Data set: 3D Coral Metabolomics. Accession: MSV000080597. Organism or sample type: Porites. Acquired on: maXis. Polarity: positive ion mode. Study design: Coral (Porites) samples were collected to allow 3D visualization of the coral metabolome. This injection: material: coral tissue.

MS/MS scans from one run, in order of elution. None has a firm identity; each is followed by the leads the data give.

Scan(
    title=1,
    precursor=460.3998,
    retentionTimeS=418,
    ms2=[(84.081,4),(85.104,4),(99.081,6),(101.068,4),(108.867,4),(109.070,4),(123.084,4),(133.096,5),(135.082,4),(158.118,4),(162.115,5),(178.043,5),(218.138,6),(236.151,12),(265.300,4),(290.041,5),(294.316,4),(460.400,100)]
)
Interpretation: Fragments with one fitting formula: 99.081 C6H11O+, 84.081 C5H10N+. Often a marker: 84.081 (lysine or pipecolate immonium); isomers are possible. Formula candidates: C26H54NO5+ (score 0.20, explains 34%).

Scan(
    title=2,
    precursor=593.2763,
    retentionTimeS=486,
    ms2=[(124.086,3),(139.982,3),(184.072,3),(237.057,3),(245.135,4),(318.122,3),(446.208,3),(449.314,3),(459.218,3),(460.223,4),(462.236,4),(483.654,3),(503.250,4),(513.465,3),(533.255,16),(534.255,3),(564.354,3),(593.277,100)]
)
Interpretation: Ion formula probably C35H37N4O5+. A better scan would help confirm this.
Peak formulas, by exact mass: 124.086 C6H10N3+ | 184.072 C7H10N3O3+ | 318.122 C19H16N3O2+ | 446.208 C26H28N3O4+ (loss of C9H9NO) | 462.236 C27H32N3O4+ (loss of C8H5NO) | 533.255 C33H33N4O3+ (loss of C2H4O2) | 593.277 C35H37N4O5+ precursor

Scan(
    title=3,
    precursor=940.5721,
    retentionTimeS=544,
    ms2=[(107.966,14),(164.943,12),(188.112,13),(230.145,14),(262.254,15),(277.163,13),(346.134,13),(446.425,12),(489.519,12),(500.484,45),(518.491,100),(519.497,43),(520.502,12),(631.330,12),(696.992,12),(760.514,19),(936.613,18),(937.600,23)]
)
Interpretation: Neutral losses: C6H12O6 to 760.514.

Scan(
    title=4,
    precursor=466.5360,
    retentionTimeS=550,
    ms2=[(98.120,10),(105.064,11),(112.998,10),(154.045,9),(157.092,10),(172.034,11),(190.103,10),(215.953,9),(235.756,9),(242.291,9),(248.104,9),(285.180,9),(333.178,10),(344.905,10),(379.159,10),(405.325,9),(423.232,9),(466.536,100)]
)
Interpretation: Ion formula probably C32H68N+. A better scan would help confirm this.

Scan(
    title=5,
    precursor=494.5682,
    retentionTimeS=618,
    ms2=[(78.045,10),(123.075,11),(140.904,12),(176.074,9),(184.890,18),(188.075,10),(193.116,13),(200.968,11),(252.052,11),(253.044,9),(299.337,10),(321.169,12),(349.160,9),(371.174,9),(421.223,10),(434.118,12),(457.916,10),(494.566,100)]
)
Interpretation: Ion formula probably C34H72N+. A better scan would help confirm this.

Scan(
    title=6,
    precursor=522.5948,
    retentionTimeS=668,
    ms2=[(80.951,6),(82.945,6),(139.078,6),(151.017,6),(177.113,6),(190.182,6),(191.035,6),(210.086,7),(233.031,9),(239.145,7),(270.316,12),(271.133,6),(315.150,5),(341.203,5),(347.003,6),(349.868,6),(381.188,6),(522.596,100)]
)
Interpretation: Ion formula probably C36H76N+. A better scan would help confirm this.

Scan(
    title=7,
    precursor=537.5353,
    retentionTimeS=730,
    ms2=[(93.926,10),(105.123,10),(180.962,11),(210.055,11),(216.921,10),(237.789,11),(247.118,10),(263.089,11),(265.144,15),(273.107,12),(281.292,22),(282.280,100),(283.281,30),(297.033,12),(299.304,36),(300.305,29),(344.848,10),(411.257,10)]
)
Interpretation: Ion formula probably C34H69N2O2+.

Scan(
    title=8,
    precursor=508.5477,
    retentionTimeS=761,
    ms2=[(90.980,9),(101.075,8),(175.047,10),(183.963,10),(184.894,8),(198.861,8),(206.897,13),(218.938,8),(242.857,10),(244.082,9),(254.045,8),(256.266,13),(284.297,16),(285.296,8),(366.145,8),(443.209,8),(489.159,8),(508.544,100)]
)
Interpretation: Ion formula probably C34H70NO+. A better scan would help confirm this.
